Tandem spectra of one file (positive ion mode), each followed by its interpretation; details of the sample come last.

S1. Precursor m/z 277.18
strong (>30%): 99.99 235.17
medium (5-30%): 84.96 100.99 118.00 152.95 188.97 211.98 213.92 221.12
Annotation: Best ion formula, uncertain: C17H25O3+. A better scan would help confirm this. Observed at 18.6 min.

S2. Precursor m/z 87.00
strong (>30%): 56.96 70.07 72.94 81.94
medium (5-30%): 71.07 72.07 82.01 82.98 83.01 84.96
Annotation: Likely inorganic or metal-containing ion. Observed at 19.7 min.

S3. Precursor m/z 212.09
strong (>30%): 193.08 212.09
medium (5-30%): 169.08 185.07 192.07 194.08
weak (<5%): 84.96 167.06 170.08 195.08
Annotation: Tentatively 1-acetyl beta carboline, CC(=O)c1nccc2c1[nH]c1ccccc12 (C13H10N2O, [M+H]+). What was isolated is the M+1 isotope of that ion. Observed at 20.2 min.

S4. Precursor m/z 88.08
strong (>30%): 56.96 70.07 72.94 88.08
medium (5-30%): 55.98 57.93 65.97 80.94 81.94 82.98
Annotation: C4H10NO+; most likely C4H9NO as [M+H]+. No structure assigned. Observed at 20.2 min.

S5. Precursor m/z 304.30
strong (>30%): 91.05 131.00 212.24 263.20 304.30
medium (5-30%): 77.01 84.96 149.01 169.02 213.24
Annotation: [M]+ of C21H38N; a weak lead is Benzododecinium, CCCCCCCCCCCC[N+](C)(C)Cc1ccccc1 or something close to it. Observed at 20.4 min.

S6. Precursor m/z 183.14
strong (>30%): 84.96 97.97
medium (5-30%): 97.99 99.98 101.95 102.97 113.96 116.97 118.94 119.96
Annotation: Likely inorganic or metal-containing ion. Observed at 21.2 min.

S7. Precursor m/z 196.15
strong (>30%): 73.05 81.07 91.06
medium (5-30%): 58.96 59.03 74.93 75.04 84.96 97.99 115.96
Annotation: Likely metal adduct ion. A better scan would help confirm this. Observed at 22.4 min.

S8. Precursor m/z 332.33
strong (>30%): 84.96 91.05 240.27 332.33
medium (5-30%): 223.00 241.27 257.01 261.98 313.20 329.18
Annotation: [M]+ of C23H42N; a weak lead is Benzyl-dimethyl-tetradecylammonium, CCCCCCCCCCCCCC[N+](C)(C)Cc1ccccc1 or something close to it. Observed at 22.6 min.

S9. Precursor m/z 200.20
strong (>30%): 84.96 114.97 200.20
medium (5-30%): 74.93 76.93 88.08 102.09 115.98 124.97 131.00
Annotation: Ion formula C12H26NO+; adduct and structure open. A better scan would help confirm this. Observed at 22.7 min.

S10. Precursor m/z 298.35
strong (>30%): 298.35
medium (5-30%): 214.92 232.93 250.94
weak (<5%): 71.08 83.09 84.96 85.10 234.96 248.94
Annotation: Best ion formula, uncertain: C20H44N+. A better scan would help confirm this. Observed at 22.9 min.

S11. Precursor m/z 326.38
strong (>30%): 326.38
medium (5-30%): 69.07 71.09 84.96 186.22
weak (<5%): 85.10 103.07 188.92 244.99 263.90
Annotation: Best ion formula, uncertain: C22H48N+. Observed at 23.6 min.

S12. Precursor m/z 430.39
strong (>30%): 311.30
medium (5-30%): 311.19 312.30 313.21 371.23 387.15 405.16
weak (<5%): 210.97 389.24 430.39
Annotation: Best ion formula, uncertain: C25H52NO4+. Observed at 23.7 min.

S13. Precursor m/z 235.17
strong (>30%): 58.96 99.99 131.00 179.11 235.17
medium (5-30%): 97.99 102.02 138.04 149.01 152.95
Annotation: Best ion formula, uncertain: C15H23O2+. A better scan would help confirm this. Observed at 24.2 min.

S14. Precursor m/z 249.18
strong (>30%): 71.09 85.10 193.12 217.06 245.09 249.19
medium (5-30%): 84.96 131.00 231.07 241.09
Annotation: Best ion formula, uncertain: C16H25O2+. A better scan would help confirm this. Observed at 24.3 min.

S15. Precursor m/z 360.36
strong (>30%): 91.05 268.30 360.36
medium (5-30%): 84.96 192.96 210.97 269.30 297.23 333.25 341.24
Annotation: [M]+ of C25H46N; a weak lead is Cetalkonium, CCCCCCCCCCCCCCCC[N+](C)(C)Cc1ccccc1 or something close to it. Class: Benzene and substituted derivatives. Observed at 24.7 min.
Chance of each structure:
- Cetalkonium, CCCCCCCCCCCCCCCC[N+](C)(C)Cc1ccccc1 as [M]+, p=0.62
- N-benzyloctadecan-1-amine, CCCCCCCCCCCCCCCCCCNCc1ccccc1 as [M+H]+, p=0.04
- none of these, p=0.34

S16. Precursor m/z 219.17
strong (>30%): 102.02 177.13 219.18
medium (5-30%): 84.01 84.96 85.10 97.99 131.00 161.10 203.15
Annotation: Best ion formula, uncertain: C15H23O+. Observed at 24.8 min.

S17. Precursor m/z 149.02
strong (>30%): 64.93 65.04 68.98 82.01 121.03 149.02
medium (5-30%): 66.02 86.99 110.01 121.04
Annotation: Best ion formula, uncertain: C8H5O3+. Observed at 25.6 min.

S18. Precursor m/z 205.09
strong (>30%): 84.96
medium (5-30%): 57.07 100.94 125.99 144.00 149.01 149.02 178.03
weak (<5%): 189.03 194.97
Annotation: Best ion formula, uncertain: C12H13O3+. A better scan would help confirm this. Observed at 25.6 min.

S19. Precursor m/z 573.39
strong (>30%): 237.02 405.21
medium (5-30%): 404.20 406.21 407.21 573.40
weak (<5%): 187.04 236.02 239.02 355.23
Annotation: Best ion formula, uncertain: C30H62NaO4S2+. Observed at 25.7 min.

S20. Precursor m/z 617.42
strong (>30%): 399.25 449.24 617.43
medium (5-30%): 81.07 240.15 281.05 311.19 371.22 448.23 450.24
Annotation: C32H66NaO5S2+; most likely C32H66O5S2 as [M+Na]+. No structure assigned. Observed at 25.9 min.
Chance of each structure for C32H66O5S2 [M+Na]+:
- CCCCCCCCCCCCS(=O)CCOCCOCCOCCS(=O)CCCCCCCCCCCC (in silico), p=0.16
- none of these, p=0.84

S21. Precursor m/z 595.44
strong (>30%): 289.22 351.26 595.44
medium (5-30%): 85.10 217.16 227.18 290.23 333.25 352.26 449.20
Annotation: C32H67O5S2+; most likely C32H66O5S2 as [M+H]+. No structure assigned. Observed at 26.1 min.
Chance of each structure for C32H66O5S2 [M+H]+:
- CCCCCCCCCCCCS(=O)CCOCCOCCOCCS(=O)CCCCCCCCCCCC (in silico), p=0.21
- none of these, p=0.79

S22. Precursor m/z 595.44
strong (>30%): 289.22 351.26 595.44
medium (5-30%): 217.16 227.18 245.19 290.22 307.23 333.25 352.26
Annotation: C32H67O5S2+; most likely C32H66O5S2 as [M+H]+. No structure assigned. Observed at 26.7 min.
Chance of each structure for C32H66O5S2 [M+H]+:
- CCCCCCCCCCCCS(=O)CCOCCOCCOCCS(=O)CCCCCCCCCCCC (in silico), p=0.21
- none of these, p=0.79

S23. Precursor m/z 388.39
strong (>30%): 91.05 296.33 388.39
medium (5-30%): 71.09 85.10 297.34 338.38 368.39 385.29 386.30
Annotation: [M]+ of C27H50N; a weak lead is N-Benzyldimethylstearyl ammonium, CCCCCCCCCCCCCCCCCC[N+](C)(C)Cc1ccccc1 or something close to it. Class: Benzene and substituted derivatives. Observed at 26.7 min.
Chance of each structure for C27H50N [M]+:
- N-Benzyldimethylstearyl ammonium, CCCCCCCCCCCCCCCCCC[N+](C)(C)Cc1ccccc1, p=0.62
- benzyl-methyl-octyl-undecylazanium, CCCCCCCCCCC[N+](C)(CCCCCCCC)Cc1ccccc1, p=0.03
- none of these, p=0.35

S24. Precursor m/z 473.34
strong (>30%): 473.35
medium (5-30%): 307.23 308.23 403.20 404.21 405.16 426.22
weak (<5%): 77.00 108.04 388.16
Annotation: Best ion formula, uncertain: C24H50NaO7+. Another ion of the same compound would help confirm this. Observed at 26.8 min.

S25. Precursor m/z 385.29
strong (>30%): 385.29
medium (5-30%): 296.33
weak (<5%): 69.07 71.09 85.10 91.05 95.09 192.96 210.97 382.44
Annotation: Ion formula C20H42NaO5+; adduct and structure open. Another ion of the same compound would help confirm this. Observed at 27.1 min.

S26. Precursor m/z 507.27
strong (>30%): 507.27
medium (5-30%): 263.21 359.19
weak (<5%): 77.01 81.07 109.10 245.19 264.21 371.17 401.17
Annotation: Ion formula C29H40NaO6+; adduct and structure open. Another ion of the same compound would help confirm this. Observed at 27.3 min.

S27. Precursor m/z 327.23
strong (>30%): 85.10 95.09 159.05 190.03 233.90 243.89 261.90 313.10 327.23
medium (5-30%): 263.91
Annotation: Best ion formula, uncertain: C17H36NaO2S+. Another ion of the same compound would help confirm this. Observed at 28.1 min.

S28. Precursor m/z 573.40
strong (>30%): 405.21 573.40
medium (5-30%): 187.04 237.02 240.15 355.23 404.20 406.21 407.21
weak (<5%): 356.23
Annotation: Best ion formula, uncertain: C30H62NaO4S2+. Observed at 28.3 min.

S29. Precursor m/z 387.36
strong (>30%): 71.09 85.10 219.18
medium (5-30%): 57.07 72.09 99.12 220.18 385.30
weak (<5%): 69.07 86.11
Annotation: C24H51OS+; most likely C24H50OS as [M+H]+. No structure assigned. Observed at 28.6 min.
Chance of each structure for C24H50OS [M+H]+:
- 1-dodecylsulfinyldodecane, CCCCCCCCCCCCS(=O)CCCCCCCCCCCC, p=0.30
- 5-dodecan-5-ylsulfinyldodecane, CCCCCCCC(CCCC)S(=O)C(CCCC)CCCCCCC, p=0.06
- none of these, p=0.64

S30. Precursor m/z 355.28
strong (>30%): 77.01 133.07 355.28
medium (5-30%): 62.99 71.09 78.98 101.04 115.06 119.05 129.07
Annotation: Ion formula C19H40NaO4+; adduct and structure open. Another ion of the same compound would help confirm this. Observed at 28.9 min.

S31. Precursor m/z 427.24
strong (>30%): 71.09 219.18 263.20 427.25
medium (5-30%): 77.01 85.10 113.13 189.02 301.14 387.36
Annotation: Ion formula C24H36NaO5+; adduct and structure open. A better scan would help confirm this. Observed at 29.1 min.

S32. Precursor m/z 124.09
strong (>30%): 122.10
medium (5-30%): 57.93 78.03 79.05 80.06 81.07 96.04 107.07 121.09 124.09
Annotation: Best ion formula, uncertain: C6H10N3+. Observed at 29.8 min.

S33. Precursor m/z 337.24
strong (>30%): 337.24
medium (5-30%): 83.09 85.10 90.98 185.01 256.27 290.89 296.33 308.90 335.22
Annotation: Best ion formula, uncertain: C18H34NaO4+. A better scan would help confirm this. Observed at 29.9 min.

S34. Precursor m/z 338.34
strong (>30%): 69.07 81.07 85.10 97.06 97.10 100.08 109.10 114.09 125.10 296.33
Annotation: C22H44NO+; most likely C22H43NO as [M+H]+. No structure assigned. Observed at 30.1 min.

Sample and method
Acquired on: maXis
Run type: blank
Study: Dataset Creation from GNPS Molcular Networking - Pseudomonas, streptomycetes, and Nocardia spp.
